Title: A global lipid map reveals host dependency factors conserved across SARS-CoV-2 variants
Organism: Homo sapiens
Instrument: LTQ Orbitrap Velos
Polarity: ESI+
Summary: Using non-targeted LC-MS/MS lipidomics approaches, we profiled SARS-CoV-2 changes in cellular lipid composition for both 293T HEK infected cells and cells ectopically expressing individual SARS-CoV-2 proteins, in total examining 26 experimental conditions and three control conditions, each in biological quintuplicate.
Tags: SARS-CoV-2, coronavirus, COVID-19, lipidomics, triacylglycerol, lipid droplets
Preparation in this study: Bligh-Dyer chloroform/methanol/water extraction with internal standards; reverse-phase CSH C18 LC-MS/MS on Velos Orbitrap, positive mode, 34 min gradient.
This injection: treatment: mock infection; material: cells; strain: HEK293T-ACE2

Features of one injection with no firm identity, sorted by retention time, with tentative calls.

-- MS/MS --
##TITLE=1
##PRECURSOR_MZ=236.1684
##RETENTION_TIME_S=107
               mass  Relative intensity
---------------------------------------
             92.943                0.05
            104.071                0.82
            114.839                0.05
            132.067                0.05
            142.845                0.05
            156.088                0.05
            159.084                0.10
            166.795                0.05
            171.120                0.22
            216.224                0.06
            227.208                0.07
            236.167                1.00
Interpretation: Small ions: 104.071 C4H10NO2+. Tentative formulas, best first: C11H26NO2S+ (48% of fragment height). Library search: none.

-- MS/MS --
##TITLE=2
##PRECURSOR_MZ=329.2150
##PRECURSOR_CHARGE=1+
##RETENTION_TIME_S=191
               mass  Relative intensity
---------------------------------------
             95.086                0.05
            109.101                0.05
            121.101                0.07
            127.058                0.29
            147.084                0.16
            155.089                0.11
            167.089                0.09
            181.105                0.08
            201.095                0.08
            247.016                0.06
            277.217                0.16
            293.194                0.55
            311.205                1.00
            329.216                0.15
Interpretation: Best ion formula, uncertain: C18H33O3S+.
Peak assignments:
  m/z 329.216 C18H33O3S+ (precursor)
  m/z 311.205 C18H31O2S+ (loss of H2O)
  m/z 293.194 C18H29OS+ (loss of 2 H2O)
  m/z 277.217 C18H29O2+ (loss of H4OS)
  m/z 201.095 C10H17O2S+ (loss of C8H16O)
  m/z 181.105 C11H17S+ (loss of C7H16O3)
  m/z 167.089 C10H15S+ (loss of C8H18O3)
  m/z 155.089 C9H15S+ (loss of C9H18O3)
  m/z 147.084 C7H15OS+ (loss of C11H18O2)
  m/z 127.058 C7H11S+
  m/z 121.101 C9H13+
  m/z 109.101 C8H13+
  m/z 95.086 C7H11+

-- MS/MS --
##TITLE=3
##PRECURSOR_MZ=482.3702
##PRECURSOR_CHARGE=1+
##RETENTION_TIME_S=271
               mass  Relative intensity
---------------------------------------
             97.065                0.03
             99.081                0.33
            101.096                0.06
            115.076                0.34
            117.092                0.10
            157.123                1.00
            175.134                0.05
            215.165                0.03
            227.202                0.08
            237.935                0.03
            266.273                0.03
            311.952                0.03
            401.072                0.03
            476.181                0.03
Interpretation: Ion C24H52NO8+, likely [M+NH4]+ of C24H48O8; structure open. Class: Organooxygen compounds.
Ranked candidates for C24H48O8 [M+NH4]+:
  C=CCOCC(C)OCC(C)OCC(C)OCC(C)OCC(C)OCC(C)OCC(C)O (in silico): 18%
  C=CCOC(C)COC(C)COC(C)COC(C)COC(C)COC(C)COC(C)CO (in silico): 3%
  none of these: 79%
Peak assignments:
  m/z 157.123 C9H17O2+
  m/z 117.092 C6H13O2+
  m/z 115.076 C6H11O2+
  m/z 101.096 C6H13O+
  m/z 99.081 C6H11O+

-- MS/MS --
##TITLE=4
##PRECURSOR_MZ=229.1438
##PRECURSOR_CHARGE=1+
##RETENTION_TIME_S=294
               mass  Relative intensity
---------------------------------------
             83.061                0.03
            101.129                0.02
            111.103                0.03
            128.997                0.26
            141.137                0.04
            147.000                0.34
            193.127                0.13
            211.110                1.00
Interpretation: The ion is C12H21O4+. A better scan would help confirm this. Some main peaks are unassigned, so the spectrum may be mixed.

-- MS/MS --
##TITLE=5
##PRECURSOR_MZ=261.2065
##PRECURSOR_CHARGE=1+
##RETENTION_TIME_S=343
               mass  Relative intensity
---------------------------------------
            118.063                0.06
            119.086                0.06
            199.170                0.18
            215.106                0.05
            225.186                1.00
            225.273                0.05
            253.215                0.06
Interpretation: Best ion formula, uncertain: C14H29O4+.
Peak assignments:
  m/z 225.186 C14H25O2+ (loss of 2 H2O)
  m/z 199.170 C12H23O2+ (loss of C2H6O2)
  m/z 119.086 C9H11+ (loss of C5H18O4)

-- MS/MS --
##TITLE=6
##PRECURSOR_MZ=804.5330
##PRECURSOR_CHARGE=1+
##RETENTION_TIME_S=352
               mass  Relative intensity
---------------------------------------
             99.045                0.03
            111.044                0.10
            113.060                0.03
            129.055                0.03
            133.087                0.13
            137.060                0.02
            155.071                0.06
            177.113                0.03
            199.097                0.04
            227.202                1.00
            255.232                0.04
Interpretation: Small ions: 155.071 C8H11O3+, 133.087 C6H13O3+, 111.044 C6H7O2+. Formula: undetermined. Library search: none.

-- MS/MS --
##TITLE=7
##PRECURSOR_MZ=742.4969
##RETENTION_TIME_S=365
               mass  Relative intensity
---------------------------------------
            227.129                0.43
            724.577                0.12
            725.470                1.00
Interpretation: Neutral losses: NH3 to 725.470. Formula: undetermined. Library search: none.

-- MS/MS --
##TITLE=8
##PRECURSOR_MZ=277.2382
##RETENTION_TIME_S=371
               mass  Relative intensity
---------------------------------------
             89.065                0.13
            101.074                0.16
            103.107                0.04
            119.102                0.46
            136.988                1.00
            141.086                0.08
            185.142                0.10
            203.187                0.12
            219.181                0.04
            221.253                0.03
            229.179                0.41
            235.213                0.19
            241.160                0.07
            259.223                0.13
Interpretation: Best ion formula, uncertain: C15H33O4+. A better scan would help confirm this.

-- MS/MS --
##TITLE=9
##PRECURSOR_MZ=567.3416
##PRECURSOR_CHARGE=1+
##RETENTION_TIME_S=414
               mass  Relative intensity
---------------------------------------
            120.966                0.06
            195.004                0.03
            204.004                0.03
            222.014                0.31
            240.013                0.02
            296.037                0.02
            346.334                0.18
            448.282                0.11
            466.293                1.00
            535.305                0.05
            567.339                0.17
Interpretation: Tentative formulas, best first: C26H52N2O9P+ (87% of fragment height). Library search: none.

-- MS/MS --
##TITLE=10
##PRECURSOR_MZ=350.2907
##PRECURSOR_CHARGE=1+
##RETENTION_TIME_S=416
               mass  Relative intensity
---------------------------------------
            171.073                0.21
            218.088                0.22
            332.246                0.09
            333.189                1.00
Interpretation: Best ion formula, uncertain: C18H40NO5+. Another ion of the same compound would help confirm this. Some main peaks are unassigned, so the spectrum may be mixed.

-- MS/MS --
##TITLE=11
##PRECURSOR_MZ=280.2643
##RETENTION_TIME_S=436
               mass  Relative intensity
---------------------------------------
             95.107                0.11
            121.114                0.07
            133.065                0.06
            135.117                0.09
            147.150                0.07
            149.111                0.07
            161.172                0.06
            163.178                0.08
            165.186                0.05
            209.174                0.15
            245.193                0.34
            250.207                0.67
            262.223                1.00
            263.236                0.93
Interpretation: Small ions: 135.117 C10H15+. Formula: undetermined. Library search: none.

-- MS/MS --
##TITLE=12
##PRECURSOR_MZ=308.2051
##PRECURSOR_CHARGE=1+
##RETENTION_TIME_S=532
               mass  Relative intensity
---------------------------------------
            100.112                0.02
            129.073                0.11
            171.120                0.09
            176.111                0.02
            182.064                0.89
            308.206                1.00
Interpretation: Best ion formula, uncertain: C18H30NOS+.
Peak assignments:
  m/z 308.206 C18H30NOS+ (precursor)
  m/z 182.064 C9H12NOS+ (loss of C9H18)
  m/z 171.120 C10H19S+ (loss of C8H11NO)
  m/z 129.073 C7H13S+ (loss of C11H17NO)

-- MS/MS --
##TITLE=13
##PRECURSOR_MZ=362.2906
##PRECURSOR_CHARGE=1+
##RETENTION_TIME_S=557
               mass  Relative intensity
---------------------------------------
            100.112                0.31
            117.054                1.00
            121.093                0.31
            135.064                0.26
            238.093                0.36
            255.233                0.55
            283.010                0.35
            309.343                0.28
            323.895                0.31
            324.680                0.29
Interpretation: Best ion formula, uncertain: C19H40NO5+.

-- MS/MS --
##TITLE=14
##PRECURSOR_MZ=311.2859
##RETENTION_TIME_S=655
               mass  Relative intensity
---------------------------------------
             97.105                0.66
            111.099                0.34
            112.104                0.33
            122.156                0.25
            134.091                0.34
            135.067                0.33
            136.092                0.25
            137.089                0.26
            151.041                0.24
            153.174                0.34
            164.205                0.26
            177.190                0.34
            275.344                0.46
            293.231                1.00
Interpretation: Formula: undetermined. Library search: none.

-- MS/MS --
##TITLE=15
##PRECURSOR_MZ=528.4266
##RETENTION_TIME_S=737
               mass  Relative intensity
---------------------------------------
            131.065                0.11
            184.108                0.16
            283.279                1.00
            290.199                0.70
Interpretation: The ion is C30H58NO6+. A better scan would help confirm this. Some main peaks are unassigned, so the spectrum may be mixed.

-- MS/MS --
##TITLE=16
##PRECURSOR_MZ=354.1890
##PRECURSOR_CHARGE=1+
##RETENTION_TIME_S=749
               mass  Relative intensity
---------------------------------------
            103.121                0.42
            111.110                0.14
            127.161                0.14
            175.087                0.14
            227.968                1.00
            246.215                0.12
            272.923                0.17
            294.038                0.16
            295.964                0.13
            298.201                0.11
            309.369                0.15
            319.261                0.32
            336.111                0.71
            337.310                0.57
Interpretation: Formula: undetermined. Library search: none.

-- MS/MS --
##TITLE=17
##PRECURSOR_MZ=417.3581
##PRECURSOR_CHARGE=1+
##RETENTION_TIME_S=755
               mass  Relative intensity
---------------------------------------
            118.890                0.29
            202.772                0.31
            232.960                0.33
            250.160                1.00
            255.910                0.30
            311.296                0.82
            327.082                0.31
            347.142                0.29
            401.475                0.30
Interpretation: Best ion formula, uncertain: C24H49O5+.

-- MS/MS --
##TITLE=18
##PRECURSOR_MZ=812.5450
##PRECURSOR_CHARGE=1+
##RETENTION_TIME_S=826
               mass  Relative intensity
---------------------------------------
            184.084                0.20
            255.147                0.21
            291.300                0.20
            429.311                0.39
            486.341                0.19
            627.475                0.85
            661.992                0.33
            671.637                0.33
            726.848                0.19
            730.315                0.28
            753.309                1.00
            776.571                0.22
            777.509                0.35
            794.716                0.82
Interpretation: Neutral losses: H2O + NH3 to 777.509, HCl to 776.571. Formula: undetermined. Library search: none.

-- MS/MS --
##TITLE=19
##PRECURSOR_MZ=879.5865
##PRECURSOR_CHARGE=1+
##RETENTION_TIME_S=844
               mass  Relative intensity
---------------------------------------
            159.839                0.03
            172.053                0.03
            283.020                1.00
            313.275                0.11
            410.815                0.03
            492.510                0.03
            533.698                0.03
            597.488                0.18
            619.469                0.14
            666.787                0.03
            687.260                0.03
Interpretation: Best ion formula, uncertain: C48H84N2O10P+. Another ion of the same compound would help confirm this.

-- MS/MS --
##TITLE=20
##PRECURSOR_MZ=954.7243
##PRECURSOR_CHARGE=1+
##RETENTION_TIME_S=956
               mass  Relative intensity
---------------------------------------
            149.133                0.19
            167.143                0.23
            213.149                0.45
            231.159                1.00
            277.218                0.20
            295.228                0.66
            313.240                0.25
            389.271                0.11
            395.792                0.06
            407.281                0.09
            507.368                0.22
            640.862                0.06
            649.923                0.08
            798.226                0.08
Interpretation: Small ions: 167.143 C11H19O+, 149.133 C11H17+. Formula: undetermined. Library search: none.

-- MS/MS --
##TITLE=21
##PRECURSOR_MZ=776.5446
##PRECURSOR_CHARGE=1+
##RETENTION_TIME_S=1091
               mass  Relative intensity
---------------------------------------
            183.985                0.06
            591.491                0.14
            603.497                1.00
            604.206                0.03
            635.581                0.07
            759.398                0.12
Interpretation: Best ion formula, uncertain: C41H79NO10P+. A better scan would help confirm this.

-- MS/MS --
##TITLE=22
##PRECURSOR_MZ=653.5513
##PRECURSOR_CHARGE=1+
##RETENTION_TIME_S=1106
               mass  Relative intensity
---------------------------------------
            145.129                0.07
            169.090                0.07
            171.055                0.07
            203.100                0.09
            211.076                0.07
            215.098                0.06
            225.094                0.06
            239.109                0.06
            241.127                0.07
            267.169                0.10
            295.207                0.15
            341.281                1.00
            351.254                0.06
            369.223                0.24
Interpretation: The ion is C43H73O4+. A better scan would help confirm this.

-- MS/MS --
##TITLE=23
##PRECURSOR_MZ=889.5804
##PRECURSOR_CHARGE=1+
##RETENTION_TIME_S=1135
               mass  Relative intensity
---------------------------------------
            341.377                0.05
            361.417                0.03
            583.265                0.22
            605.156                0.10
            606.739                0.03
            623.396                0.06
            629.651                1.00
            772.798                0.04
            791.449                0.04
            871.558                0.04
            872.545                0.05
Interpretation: Best ion formula, uncertain: C47H86O13P+. A better scan would help confirm this. Some main peaks are unassigned, so the spectrum may be mixed.

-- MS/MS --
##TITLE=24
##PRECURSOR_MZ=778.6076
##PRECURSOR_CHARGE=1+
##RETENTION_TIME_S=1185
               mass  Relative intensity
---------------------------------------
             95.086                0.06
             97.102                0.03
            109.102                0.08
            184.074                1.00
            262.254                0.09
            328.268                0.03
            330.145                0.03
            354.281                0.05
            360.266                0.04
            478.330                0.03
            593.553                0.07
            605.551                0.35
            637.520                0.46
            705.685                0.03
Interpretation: Small ions: 109.102 C8H13+, 95.086 C7H11+. Formula: undetermined. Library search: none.

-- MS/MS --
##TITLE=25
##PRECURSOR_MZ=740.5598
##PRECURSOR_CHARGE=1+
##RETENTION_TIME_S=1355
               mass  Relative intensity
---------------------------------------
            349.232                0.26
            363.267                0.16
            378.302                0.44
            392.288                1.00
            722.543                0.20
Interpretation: The ion is C42H79NO7P+. A better scan would help confirm this.

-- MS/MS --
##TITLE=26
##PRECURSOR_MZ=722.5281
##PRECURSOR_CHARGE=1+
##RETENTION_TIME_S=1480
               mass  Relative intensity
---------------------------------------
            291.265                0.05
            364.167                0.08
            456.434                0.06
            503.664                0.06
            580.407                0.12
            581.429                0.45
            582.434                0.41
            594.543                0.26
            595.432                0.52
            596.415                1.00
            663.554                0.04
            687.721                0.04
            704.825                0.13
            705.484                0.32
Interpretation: Best ion formula, uncertain: C45H73NO4P+. Another ion of the same compound would help confirm this. Some main peaks are unassigned, so the spectrum may be mixed.

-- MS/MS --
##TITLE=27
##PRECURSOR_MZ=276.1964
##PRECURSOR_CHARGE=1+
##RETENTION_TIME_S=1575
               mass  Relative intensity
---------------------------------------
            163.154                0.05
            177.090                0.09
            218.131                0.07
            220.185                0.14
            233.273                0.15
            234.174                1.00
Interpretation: The ion is C17H26NO2+. A better scan would help confirm this. Some main peaks are unassigned, so the spectrum may be mixed.

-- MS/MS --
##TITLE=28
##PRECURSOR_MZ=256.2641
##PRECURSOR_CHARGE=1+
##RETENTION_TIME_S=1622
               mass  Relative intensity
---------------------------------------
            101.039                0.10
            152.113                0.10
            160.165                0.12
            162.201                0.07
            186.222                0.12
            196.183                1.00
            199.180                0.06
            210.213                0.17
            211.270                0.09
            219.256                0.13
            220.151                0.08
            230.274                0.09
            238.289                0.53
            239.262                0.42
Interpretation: Best ion formula, uncertain: C16H34NO+.
Peak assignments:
  m/z 186.222 C12H28N+ (loss of C4H6O)

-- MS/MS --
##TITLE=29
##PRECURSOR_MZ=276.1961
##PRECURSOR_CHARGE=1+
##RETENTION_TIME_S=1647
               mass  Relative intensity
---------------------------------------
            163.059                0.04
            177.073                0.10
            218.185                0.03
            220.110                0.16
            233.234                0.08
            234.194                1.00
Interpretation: Best ion formula, uncertain: C17H26NO2+. Some main peaks are unassigned, so the spectrum may be mixed.
